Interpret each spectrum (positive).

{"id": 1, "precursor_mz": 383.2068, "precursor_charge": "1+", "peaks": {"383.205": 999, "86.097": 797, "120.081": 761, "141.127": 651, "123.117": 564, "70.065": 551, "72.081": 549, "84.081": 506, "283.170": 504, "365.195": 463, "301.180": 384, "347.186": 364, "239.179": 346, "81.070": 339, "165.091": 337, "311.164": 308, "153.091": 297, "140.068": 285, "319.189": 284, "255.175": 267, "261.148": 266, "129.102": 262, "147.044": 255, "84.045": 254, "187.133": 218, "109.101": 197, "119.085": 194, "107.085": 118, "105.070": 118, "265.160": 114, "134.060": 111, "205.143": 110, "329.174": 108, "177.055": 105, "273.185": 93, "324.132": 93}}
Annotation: Candidate ion formulas, none certain: C21H27N4O3+ 0.67. The first would be C21H26N4O3 as [M+H]+. If C21H27N4O3+: main product ions: 347.186 C21H23N4O+, 329.174 C21H21N4+, 301.180 C19H25O3+, 283.170 C19H23O2+, 273.185 C18H25O2+, 265.160 C19H21O+, 261.148 C16H21O3+, 255.175 C18H23O+, 239.179 C18H23+, 187.133 C10H19O3+, 177.055 C10H9O3+, 165.091 C10H13O2+, 153.091 C9H13O2+, 147.044 C9H7O2+, 141.127 C9H17O+, 134.060 C8H8NO+, 129.102 C6H13N2O+, 123.117 C9H15+, 120.081 C8H10N+, 119.085 C9H11+, 109.101 C8H13+, 107.085 C8H11+, 105.070 C8H9+, 86.097 C5H12N+, 84.081 C5H10N+, 84.045 C4H6NO+, 81.070 C6H9+, 72.081 C4H10N+, 70.065 C4H8N+. Mass differences fit 2 H2O to 347.186, 3 H2O to 329.174. RT 136 s.

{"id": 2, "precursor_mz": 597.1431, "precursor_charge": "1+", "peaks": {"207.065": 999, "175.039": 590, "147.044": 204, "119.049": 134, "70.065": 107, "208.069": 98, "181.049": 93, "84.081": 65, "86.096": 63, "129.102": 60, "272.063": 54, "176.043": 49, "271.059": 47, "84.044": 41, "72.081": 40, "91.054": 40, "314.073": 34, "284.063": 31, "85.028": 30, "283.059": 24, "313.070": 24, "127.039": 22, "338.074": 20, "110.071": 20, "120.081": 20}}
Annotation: Fragments with one fitting formula: 86.096 C5H12N+, 84.081 C5H10N+, 70.065 C4H8N+. RT 130 s.

{"id": 3, "precursor_mz": 313.1174, "precursor_charge": "1+", "peaks": {"126.055": [999, "C6H8NO2+ (C11H9NO2 lost)"], "313.117": [857, "C17H17N2O4+ (precursor)"], "188.070": [352, "C11H10NO2+ (C6H7NO2 lost)"], "184.060": [323, "C8H10NO4+ (C9H7N lost)"], "146.060": [232, "C9H8NO+ (C8H9NO3 lost)"], "138.055": [112, "C7H8NO2+ (C10H9NO2 lost)"], "130.065": [65, "C9H8N+ (C8H9NO4 lost)"], "170.060": [62, "C11H8NO+ (C6H9NO3 lost)"], "127.058": 62, "136.039": [55, "C7H6NO2+ (C10H11NO2 lost)"], "151.039": [52, "C8H7O3+ (C9H10N2O lost)"], "189.074": 48, "144.081": 39, "267.112": 35, "182.044": 34, "185.064": 27, "130.086": 27, "166.050": 26, "86.097": 24, "280.165": 23, "196.061": 22, "70.065": 21}}
Annotation: Tentatively Calipyridone C, Cc1cc(O)cc(=O)n1C(Cc1c[nH]c2ccccc12)C(=O)O (C17H16N2O4, [M+H]+). Confidence 0.51. RT 135 s.
Candidates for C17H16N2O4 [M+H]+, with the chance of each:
Calipyridone C, Cc1cc(O)cc(=O)n1C(Cc1c[nH]c2ccccc12)C(=O)O 0.51
2-(2,6-dihydroxyanilino)-3-(1H-indol-3-yl)propanoic acid, O=C(O)C(Cc1c[nH]c2ccccc12)Nc1c(O)cccc1O 0.03
something else 0.46

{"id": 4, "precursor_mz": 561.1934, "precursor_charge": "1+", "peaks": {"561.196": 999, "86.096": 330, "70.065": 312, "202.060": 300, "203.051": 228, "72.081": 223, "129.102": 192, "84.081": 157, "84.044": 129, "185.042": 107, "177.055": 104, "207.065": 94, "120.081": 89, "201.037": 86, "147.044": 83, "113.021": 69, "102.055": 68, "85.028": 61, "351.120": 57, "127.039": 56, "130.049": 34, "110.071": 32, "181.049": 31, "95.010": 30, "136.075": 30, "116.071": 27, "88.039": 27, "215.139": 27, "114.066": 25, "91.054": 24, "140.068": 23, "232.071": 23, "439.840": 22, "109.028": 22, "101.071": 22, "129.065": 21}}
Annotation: Fragments with one fitting formula: 130.049 C5H8NO3+, 129.065 C5H9N2O2+, 120.081 C8H10N+, 116.071 C5H10NO2+, 109.028 C6H5O2+, 102.055 C4H8NO2+, 101.071 C4H9N2O+, 91.054 C7H7+, 88.039 C3H6NO2+, 86.096 C5H12N+, 85.028 C4H5O2+, 84.081 C5H10N+, 84.044 C4H6NO+, 72.081 C4H10N+, 70.065 C4H8N+. Often a marker: 120.081 (phenylalanine immonium), 86.096 (leucine or isoleucine immonium), 84.081 (lysine or pipecolate immonium); isomers are possible. RT 135 s.

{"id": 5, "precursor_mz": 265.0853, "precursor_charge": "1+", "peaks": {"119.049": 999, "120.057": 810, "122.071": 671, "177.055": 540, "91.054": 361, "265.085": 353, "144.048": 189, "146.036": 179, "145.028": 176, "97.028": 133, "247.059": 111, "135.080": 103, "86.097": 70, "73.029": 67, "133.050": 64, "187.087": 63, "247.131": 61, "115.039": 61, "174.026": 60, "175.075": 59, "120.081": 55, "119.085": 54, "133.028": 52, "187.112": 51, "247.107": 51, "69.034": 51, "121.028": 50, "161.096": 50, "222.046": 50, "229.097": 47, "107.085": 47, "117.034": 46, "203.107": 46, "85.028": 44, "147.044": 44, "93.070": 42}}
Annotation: Candidate ion formulas, none certain: C12H14ClN4O+ 0.17. Fragments with one fitting formula: 135.080 C9H11O+, 122.071 C6H8N3+, 120.081 C8H10N+, 119.085 C9H11+, 115.039 C5H7O3+, 97.028 C5H5O2+, 91.054 C7H7+, 86.097 C5H12N+, 73.029 C3H5O2+, 69.034 C4H5O+. Often a marker: 91.054 (benzyl or tropylium); isomers are possible. RT 130 s.

{"id": 6, "precursor_mz": 252.0866, "precursor_charge": "1+", "peaks": {"120.081": [999, "C8H10N+ phenylalanine immonium"], "206.081": [959, "C11H12NO3+ (CH2O2 lost)"], "188.070": [358, "C11H10NO2+ (CH2O2 + H2O lost)"], "146.060": [156, "C9H8NO+ (C3H6O4 lost)"], "207.085": 137, "121.084": 93, "118.065": [49, "C8H8N+ (C4H6O5 lost)"], "189.074": 47, "166.086": 37, "192.065": 20}}
Annotation: [M+H]+ of C12H13NO5, probably n-carboxyacetyl-d-phenylalanine, O=C(O)CC(=O)NC(Cc1ccccc1)C(=O)O. Likely class: Carboxylic acids and derivatives. Confidence 0.75. RT 129 s.
Candidates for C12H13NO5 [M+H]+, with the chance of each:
n-carboxyacetyl-d-phenylalanine, O=C(O)CC(=O)NC(Cc1ccccc1)C(=O)O 0.75
something else 0.25

{"id": 7, "precursor_mz": 584.1601, "precursor_charge": "1+", "peaks": {"177.055": [999, "C10H9O3+"], "145.028": [276, "C9H5O2+"], "181.049": [188, "C9H9O4+"], "178.058": 109, "70.065": 30, "146.032": 26, "117.034": 21}}
Annotation: Best ion formula, uncertain: C25H30NO15+. Confidence 0.87. RT 134 s.
Candidates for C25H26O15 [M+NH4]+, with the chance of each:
COc1cc(C=CC(=O)OC(C(=O)O)C(O)C(O)C(OC(=O)c2cc(OC)c(O)c(OC)c2)C(=O)O)ccc1O (in silico) 0.09
COc1cc(C=CC(=O)OC(C(O)C(=O)O)C(O)C(OC(=O)c2cc(OC)c(O)c(OC)c2)C(=O)O)ccc1O (in silico) 0.04
something else 0.87

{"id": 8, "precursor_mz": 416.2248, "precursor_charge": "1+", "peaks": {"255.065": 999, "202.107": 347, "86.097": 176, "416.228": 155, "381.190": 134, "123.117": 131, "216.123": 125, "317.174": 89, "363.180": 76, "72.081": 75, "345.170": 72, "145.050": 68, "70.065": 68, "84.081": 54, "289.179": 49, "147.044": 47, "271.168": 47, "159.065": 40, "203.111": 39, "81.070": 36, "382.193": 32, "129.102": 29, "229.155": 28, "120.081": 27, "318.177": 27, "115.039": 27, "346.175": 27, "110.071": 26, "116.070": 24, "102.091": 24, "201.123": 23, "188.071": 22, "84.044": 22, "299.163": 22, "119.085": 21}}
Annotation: Fragments with one fitting formula: 123.117 C9H15+, 86.097 C5H12N+, 84.081 C5H10N+, 72.081 C4H10N+, 70.065 C4H8N+. Often a marker: 86.097 (leucine or isoleucine immonium); isomers are possible. RT 129 s.

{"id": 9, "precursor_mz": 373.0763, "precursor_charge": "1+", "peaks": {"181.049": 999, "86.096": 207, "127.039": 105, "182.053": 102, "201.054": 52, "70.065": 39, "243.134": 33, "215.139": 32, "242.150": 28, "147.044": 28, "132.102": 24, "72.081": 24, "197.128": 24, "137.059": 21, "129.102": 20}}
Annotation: Candidate ion formulas, none certain: C12H19N2NaO8P+ 0.45. Fragments with one fitting formula: 86.096 C5H12N+. Often a marker: 86.096 (leucine or isoleucine immonium); isomers are possible. RT 135 s.

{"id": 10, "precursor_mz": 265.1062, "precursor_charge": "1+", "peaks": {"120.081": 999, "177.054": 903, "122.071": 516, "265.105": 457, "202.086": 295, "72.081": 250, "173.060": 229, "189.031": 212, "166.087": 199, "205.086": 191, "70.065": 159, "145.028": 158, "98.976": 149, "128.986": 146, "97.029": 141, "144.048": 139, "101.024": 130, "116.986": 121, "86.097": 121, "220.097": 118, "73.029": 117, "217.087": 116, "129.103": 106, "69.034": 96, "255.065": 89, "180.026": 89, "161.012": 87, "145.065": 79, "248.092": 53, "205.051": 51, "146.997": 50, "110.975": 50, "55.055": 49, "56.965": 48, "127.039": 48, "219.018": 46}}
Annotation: Mass differences fit C2H4O2 to 205.086. Fragments with one fitting formula: 129.103 C6H13N2O+, 122.071 C6H8N3+, 120.081 C8H10N+, 101.024 C4H5O3+, 97.029 C5H5O2+, 86.097 C5H12N+, 73.029 C3H5O2+, 72.081 C4H10N+, 70.065 C4H8N+, 69.034 C4H5O+. Often a marker: 120.081 (phenylalanine immonium), 70.065 (proline immonium); isomers are possible. RT 137 s.

{"id": 11, "precursor_mz": 305.1603, "precursor_charge": "1+", "peaks": {"70.065": [999, "C4H8N+"], "112.087": [602, "C5H10N3+ (C10H11NO3 lost)"], "305.160": [132, "C15H21N4O3+ (precursor)"], "71.069": 41, "131.129": 38, "98.060": 34, "177.054": 30, "157.108": 30, "113.090": 30, "130.065": 23, "276.086": 22, "72.081": 22}}
Annotation: Best ion formula, uncertain: C15H21N4O3+. Confidence 0.54. RT 135 s.
Candidates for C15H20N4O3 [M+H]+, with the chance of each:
COc1cc(C=CC(=O)NC2CCCN2C(=N)N)ccc1O (in silico) 0.13
something else 0.87

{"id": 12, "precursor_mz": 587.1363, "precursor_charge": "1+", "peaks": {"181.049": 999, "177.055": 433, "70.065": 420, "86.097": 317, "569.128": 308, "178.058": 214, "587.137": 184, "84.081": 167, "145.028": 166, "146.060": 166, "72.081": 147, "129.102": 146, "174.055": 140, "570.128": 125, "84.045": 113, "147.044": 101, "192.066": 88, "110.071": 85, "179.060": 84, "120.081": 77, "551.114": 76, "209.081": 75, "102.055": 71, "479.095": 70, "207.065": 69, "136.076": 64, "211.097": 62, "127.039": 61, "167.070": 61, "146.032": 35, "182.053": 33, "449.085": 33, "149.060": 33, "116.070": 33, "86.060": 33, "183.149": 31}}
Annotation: Candidate ion formulas, none certain: C23H27N2O16+ 0.47. Mass differences fit H2O to 569.128. Fragments with one fitting formula: 136.076 C8H10NO+, 129.102 C6H13N2O+, 120.081 C8H10N+, 102.055 C4H8NO2+, 86.097 C5H12N+, 84.081 C5H10N+, 84.045 C4H6NO+, 72.081 C4H10N+, 70.065 C4H8N+. Often a marker: 86.097 (leucine or isoleucine immonium), 84.081 (lysine or pipecolate immonium), 70.065 (proline immonium); isomers are possible. RT 133 s.

{"id": 13, "precursor_mz": 439.0996, "precursor_charge": "1+", "peaks": {"277.047": [999, "C15H10NaO4+ (C6H10O5 lost)"], "439.100": [437, "C21H20NaO9+ (precursor)"], "278.050": 154, "70.065": 29, "86.096": 26}}
Annotation: Ion C21H20NaO9+, likely [M+Na]+ of C21H20O9; structure open. Confidence 0.85. RT 132 s.
Candidates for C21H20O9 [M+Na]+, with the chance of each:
Cc1cc(O)c2c(c1)C(=O)c1cccc(OC3OC(CO)C(O)C(O)C3O)c1C2=O 0.17
Chrysophanein, Cc1cc(OC2OC(CO)C(O)C(O)C2O)c2c(c1)C(=O)c1cccc(O)c1C2=O 0.09
Toringin, O=c1cc(-c2ccccc2)oc2cc(O)cc(OC3OC(CO)C(O)C(O)C3O)c12 0.04
something else 0.70

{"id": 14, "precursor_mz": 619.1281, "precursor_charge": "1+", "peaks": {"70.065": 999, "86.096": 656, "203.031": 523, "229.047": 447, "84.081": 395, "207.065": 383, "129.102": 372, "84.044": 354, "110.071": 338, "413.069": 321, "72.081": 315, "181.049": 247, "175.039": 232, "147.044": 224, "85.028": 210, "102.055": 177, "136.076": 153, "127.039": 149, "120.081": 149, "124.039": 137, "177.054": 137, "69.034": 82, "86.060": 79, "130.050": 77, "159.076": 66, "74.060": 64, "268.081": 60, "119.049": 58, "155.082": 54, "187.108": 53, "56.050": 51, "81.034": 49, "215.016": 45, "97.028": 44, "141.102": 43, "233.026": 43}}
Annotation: Fragments with one fitting formula: 159.076 C6H11N2O3+, 155.082 C7H11N2O2+, 130.050 C5H8NO3+, 129.102 C6H13N2O+, 124.039 C6H6NO2+, 120.081 C8H10N+, 102.055 C4H8NO2+, 86.096 C5H12N+, 86.060 C4H8NO+, 85.028 C4H5O2+, 84.081 C5H10N+, 84.044 C4H6NO+, 74.060 C3H8NO+, 72.081 C4H10N+, 70.065 C4H8N+, 69.034 C4H5O+, 56.050 C3H6N+. Often a marker: 86.096 (leucine or isoleucine immonium), 84.081 (lysine or pipecolate immonium), 84.044 (glutamate or glutamine fragment); isomers are possible. RT 136 s.

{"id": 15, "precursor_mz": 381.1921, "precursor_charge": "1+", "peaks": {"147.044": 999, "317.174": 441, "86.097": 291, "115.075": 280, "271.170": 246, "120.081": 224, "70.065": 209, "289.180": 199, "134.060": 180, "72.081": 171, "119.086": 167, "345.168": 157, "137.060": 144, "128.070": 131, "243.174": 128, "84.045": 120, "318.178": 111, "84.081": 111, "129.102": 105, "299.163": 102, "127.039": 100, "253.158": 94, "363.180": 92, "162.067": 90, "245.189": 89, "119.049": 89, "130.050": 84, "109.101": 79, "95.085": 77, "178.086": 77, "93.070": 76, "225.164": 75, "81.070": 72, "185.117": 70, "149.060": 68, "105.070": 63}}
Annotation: Candidate ion formulas, none certain: C21H25N4O3+ 0.74. The first would be C21H24N4O3 as [M+H]+. If C21H25N4O3+: main product ions: 363.180 C21H23N4O2+, 317.174 C20H21N4+, 299.163 C19H23O3+, 271.170 C18H23O2+, 253.158 C18H21O+, 243.174 C17H23O+, 225.164 C17H21+, 185.117 C10H17O3+, 178.086 C10H12NO2+, 149.060 C9H9O2+, 147.044 C9H7O2+, 137.060 C8H9O2+, 134.060 C8H8NO+, 130.050 C5H8NO3+, 129.102 C6H13N2O+, 128.070 C6H10NO2+, 120.081 C8H10N+, 119.086 C9H11+, 119.049 C8H7O+, 115.075 C6H11O2+, 109.101 C8H13+, 105.070 C8H9+, 95.085 C7H11+, 93.070 C7H9+, 86.097 C5H12N+, 84.081 C5H10N+, 84.045 C4H6NO+, 81.070 C6H9+, 72.081 C4H10N+, 70.065 C4H8N+. RT 130 s.

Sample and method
Organism: Mus musculus
Mass spectrometer: Q Exactive
Study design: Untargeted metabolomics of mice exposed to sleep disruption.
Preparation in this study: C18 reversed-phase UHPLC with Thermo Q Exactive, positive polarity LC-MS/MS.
Strain: C57BL/6N
Method: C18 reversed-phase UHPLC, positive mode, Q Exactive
Treatment: sleep disruption (group not specified)
Title: ONR MouseStudy
